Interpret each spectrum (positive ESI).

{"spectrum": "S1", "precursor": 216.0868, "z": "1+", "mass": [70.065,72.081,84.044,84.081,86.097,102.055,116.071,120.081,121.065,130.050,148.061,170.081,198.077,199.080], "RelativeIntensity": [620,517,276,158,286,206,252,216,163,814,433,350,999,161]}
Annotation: Fragments: 198.077 C9H12NO4+, 130.050 C5H8NO3+, 72.081 C4H10N+, 70.065 C4H8N+. Likely Succinyl-L-proline, O=C(O)CCC(=O)N1CCCC1C(=O)O (C9H13NO5, [M+H]+). Class: Carboxylic acids and derivatives. Elutes at 48 s.
Ranked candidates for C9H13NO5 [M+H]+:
- Succinyl-L-proline, O=C(O)CCC(=O)N1CCCC1C(=O)O, p=81%
- none of these, p=19%

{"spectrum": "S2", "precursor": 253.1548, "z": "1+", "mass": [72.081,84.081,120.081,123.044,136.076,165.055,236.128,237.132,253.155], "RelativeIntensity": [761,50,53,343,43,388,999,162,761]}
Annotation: Likely N-(4-aminobutyl)-3-(3,4-dihydroxyphenyl)propanimidic acid, NCCCCNC(=O)CCc1ccc(O)c(O)c1 (C13H20N2O3, [M+H]+). Class: Phenols. Elutes at 29 s.
Ranked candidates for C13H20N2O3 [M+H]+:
- N-(4-aminobutyl)-3-(3,4-dihydroxyphenyl)propanimidic acid, NCCCCNC(=O)CCc1ccc(O)c(O)c1, p=74%
- none of these, p=26%

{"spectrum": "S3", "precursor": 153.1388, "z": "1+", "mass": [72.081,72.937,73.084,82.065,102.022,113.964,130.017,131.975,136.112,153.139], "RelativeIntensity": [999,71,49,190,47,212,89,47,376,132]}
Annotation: Tentative composition C9H17N2+. Another ion of the same compound would help confirm this. Elutes at 74 s.

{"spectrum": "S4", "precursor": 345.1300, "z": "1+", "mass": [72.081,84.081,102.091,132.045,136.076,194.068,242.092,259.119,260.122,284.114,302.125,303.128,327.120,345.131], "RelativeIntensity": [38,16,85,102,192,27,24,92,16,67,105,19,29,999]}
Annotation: Formula candidates: C15H25N2O3S2+ 0.43. Neutral losses: H2O to 327.120, HNCO to 302.125. Small ions: 136.076 C8H10NO+, 102.091 C5H12NO+, 72.081 C4H10N+. Possible markers: 136.076 (tyrosine immonium). Elutes at 63 s.

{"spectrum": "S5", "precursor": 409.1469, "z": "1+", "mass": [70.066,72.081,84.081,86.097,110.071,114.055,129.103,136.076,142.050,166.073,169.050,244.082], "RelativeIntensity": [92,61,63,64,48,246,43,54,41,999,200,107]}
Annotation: Formula candidates: C16H21N6O7+ 0.41. Small ions: 169.050 C8H9O4+, 166.073 C6H8N5O+, 114.055 C5H8NO2+. Elutes at 43 s.

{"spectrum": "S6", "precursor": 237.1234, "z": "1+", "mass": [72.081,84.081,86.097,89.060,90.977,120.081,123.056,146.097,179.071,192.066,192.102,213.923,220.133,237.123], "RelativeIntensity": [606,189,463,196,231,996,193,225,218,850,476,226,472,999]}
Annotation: Likely formula C12H16N2O3 ([M+H]+, ion C12H17N2O3+). Elutes at 42 s.

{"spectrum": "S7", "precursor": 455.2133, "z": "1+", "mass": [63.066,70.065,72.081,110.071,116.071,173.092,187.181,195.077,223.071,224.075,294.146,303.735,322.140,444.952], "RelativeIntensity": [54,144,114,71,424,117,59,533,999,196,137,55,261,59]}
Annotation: Formula candidates: C20H31N4O8+ 0.10. Small ions: 173.092 C7H13N2O3+, 116.071 C5H10NO2+, 70.065 C4H8N+. Elutes at 68 s.

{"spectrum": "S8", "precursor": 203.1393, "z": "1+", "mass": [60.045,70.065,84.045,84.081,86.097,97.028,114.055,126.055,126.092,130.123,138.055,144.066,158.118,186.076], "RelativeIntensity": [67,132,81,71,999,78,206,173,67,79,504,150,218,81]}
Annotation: Peaks explained: 158.118 C8H16NO2+, 144.066 C6H10NO3+, 126.055 C6H8NO2+, 114.055 C5H8NO2+, 86.097 C5H12N+, 70.065 C4H8N+. Likely formula C9H18N2O3 ([M+H]+, ion C9H19N2O3+). Elutes at 24 s.

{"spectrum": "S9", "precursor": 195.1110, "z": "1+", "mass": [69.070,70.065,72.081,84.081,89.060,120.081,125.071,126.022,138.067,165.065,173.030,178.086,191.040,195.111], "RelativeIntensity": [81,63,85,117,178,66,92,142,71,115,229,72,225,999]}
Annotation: The ion is C8H16N2NaO2+. Another ion of the same compound would help confirm this. Elutes at 28 s.

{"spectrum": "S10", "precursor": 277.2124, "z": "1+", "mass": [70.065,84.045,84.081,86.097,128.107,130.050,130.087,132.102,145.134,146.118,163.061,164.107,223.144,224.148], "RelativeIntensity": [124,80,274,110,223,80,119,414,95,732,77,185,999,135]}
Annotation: Tentative composition C13H29N2O4+. Another ion of the same compound would help confirm this. Elutes at 18 s.

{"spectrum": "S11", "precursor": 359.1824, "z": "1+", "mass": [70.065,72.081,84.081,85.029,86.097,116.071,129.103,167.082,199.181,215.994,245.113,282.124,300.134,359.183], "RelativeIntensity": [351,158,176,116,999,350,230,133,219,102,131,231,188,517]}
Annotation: Formula candidates: C17H23N6O3+ 0.10. Small ions: 116.071 C5H10NO2+, 86.097 C5H12N+, 70.065 C4H8N+. Possible markers: 86.097 (leucine or isoleucine immonium), 70.065 (proline immonium). Elutes at 61 s.

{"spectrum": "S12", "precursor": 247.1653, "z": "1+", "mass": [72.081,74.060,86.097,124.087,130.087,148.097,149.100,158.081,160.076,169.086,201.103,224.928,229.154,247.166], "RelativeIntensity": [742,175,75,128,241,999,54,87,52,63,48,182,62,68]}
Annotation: Peaks explained: 148.097 C6H14NO3+, 72.081 C4H10N+. Tentatively CCOC(=O)C(NC(=O)C(N)C(C)C)C(C)O or a related isomer (C11H22N2O4, [M+H]+). Class: Carboxylic acids and derivatives. Elutes at 57 s.
Ranked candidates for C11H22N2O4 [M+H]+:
- CCOC(=O)C(NC(=O)C(N)C(C)C)C(C)O, p=53%
- none of these, p=47%

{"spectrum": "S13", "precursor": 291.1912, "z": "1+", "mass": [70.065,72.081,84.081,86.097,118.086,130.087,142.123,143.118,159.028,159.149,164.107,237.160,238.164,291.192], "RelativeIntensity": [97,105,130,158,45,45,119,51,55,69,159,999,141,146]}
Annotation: Peaks explained: 237.160 C13H21N2O2+, 164.107 C10H14NO+, 86.097 C5H12N+, 84.081 C5H10N+. Tentative composition C13H27N2O5+. Elutes at 23 s.
Ranked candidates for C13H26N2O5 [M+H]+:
- CCC(=O)NCCCCCNCC(=O)C(O)C(O)CO (in silico), p=13%
- none of these, p=87%

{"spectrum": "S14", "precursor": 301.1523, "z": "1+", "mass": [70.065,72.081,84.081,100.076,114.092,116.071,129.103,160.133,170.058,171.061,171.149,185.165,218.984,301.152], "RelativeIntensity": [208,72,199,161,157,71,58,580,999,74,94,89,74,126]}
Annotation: Tentative composition C15H22N2NaO3+. The call may need more than this one scan. Elutes at 17 s.
Ranked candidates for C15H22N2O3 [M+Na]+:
- H-Leu-Phe-OH, CC(C)CC(N)C(=O)NC(Cc1ccccc1)C(=O)O, p=4%
- H-Ile-Phe, CCC(C)C(N)C(=O)NC(Cc1ccccc1)C(=O)O, p=3%
- Phenylalanylisoleucine, CCC(C)C(NC(=O)C(N)Cc1ccccc1)C(=O)O, p=3%
- none of these, p=90%

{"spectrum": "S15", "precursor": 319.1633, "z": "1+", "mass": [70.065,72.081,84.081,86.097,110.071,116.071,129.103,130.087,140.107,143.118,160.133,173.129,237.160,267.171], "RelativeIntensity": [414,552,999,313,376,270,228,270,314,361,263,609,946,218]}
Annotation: Small ions: 173.129 C8H17N2O2+, 84.081 C5H10N+, 72.081 C4H10N+. Possible markers: 84.081 (lysine or pipecolate immonium). Elutes at 19 s.

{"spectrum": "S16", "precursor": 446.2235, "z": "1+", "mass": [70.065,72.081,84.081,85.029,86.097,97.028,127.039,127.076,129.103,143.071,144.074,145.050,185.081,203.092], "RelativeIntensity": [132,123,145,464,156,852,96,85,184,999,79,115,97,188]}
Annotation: Formula candidates: C17H36NO12+ 0.71. Small ions: 143.071 C7H11O3+, 97.028 C5H5O2+, 85.029 C4H5O2+. Elutes at 25 s.

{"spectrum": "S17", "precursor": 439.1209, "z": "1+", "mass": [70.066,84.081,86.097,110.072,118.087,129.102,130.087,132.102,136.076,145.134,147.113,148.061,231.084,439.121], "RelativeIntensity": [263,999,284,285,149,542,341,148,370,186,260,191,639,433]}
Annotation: Formula candidates: C16H19N6O9+ 0.64. Top candidate: [M+H]+ of C16H18N6O9. If C16H19N6O9+: assigned ions: 231.084 C6H11N6O4+, 136.076 C8H10NO+, 130.087 C6H12NO2+, 129.102 C6H13N2O+, 110.072 C5H8N3+, 84.081 C5H10N+. Elutes at 19 s.

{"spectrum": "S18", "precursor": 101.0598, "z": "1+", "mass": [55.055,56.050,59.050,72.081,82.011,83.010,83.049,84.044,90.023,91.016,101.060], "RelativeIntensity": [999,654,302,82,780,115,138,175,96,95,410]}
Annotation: Peaks explained: 83.049 C5H7O+, 59.050 C3H7O+, 55.055 C4H7+. Likely formula C5H8O2 ([M+H]+, ion C5H9O2+). Elutes at 17 s.

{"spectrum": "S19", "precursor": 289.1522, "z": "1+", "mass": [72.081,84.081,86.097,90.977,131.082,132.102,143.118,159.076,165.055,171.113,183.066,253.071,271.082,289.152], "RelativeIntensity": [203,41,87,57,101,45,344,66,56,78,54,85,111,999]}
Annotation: Tentative composition C14H22N2NaO3+. Another ion of the same compound would help confirm this. Elutes at 55 s.

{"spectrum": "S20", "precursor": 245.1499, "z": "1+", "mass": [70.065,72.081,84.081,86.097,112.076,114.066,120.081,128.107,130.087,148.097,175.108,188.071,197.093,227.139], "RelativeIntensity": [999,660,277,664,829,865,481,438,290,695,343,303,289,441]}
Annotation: Fragments: 148.097 C6H14NO3+, 120.081 C8H10N+, 112.076 C6H10NO+, 86.097 C5H12N+, 72.081 C4H10N+, 70.065 C4H8N+. Likely formula C11H20N2O4 ([M+H]+, ion C11H21N2O4+). Elutes at 59 s.

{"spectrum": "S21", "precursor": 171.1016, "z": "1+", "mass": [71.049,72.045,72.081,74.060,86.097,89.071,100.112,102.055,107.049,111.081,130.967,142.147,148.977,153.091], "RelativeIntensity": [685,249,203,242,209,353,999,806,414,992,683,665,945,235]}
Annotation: Neutral losses: H2O to 153.091, C2H4O2 to 111.081. Small ions: 111.081 C7H11O+, 102.055 C4H8NO2+, 71.049 C4H7O+. Elutes at 44 s.

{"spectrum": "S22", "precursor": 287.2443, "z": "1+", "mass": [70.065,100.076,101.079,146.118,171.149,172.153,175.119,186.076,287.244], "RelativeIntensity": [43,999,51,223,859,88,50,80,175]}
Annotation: Likely N1,N12-Diacetylspermine, CC(=O)NCCCNCCCCNCCCNC(C)=O (C14H30N4O2, [M+H]+). Class: Carboximidic acids and derivatives. Elutes at 15 s.
Ranked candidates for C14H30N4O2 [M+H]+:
- N1,N12-Diacetylspermine, CC(=O)NCCCNCCCCNCCCNC(C)=O, p=72%
- none of these, p=28%

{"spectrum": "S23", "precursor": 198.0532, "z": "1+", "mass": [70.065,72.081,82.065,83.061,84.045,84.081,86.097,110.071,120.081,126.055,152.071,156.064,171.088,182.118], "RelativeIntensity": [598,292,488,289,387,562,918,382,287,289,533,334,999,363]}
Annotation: Small ions: 86.097 C5H12N+, 84.081 C5H10N+, 70.065 C4H8N+. Possible markers: 86.097 (leucine or isoleucine immonium), 84.081 (lysine or pipecolate immonium), 70.065 (proline immonium). Elutes at 18 s.

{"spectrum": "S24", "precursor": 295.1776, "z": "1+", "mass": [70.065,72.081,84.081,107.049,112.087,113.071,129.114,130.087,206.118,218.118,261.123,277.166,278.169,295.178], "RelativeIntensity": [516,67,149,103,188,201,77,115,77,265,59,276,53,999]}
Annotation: Small ions: 113.071 C5H9N2O+, 112.087 C5H10N3+, 70.065 C4H8N+. Possible markers: 70.065 (proline immonium). Elutes at 45 s.

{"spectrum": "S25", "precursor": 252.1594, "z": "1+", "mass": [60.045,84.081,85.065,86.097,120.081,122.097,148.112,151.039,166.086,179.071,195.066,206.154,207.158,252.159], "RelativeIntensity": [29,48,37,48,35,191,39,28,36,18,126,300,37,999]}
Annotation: Fragments: 206.154 C13H20NO+, 122.097 C8H12N+, 86.097 C5H12N+, 84.081 C5H10N+. Likely formula C14H21NO3 ([M+H]+, ion C14H22NO3+). Elutes at 53 s.

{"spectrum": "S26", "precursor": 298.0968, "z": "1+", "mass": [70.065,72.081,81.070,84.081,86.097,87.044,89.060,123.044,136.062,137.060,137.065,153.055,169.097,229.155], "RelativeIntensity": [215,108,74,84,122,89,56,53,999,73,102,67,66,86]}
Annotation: Fragments: 136.062 C5H6N5+, 87.044 C4H7O2+, 86.097 C5H12N+, 84.081 C5H10N+, 72.081 C4H10N+, 70.065 C4H8N+. Likely 5'-methylthioadenosine, CSCC1OC(n2cnc3c(N)ncnc32)C(O)C1O (C11H15N5O3S, [M+H]+). Class: 5'-deoxyribonucleosides. Elutes at 76 s.
Ranked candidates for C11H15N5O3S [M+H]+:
- 5'-methylthioadenosine, CSCC1OC(n2cnc3c(N)ncnc32)C(O)C1O, p=83%
- none of these, p=17%

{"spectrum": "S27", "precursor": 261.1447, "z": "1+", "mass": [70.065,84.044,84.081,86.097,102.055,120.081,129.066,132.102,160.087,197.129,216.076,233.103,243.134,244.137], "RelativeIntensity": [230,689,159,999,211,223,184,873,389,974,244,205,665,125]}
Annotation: Assigned ions: 197.129 C10H17N2O2+, 132.102 C6H14NO2+, 86.097 C5H12N+, 84.044 C4H6NO+. Tentatively Glu-Leu, CC(C)CC(NC(=O)C(N)CCC(=O)O)C(=O)O or a related isomer (C11H20N2O5, [M+H]+). Class: Carboxylic acids and derivatives. Elutes at 40 s.
Ranked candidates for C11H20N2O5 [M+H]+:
- Glu-Leu, CC(C)CC(NC(=O)C(N)CCC(=O)O)C(=O)O, p=52%
- glutamylisoleucine, CCC(C)C(NC(=O)C(N)CCC(=O)O)C(=O)O, p=6%
- none of these, p=42%

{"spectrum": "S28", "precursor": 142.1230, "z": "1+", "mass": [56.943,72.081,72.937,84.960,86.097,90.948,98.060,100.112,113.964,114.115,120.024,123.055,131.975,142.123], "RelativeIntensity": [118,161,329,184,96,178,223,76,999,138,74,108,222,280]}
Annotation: Tentative composition C8H16NO+. Much of the strong signal is not assigned to this ion. Elutes at 22 s.

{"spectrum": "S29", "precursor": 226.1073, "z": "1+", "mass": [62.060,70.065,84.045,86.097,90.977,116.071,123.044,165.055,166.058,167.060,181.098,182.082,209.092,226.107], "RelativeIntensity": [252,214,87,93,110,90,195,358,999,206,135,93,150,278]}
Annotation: Peaks explained: 182.082 C9H12NO3+, 165.055 C9H9O3+, 123.044 C7H7O2+, 86.097 C5H12N+, 70.065 C4H8N+, 62.060 C2H8NO+. Tentative composition C11H16NO4+. Much of the strong signal is not assigned to this ion. Elutes at 42 s.

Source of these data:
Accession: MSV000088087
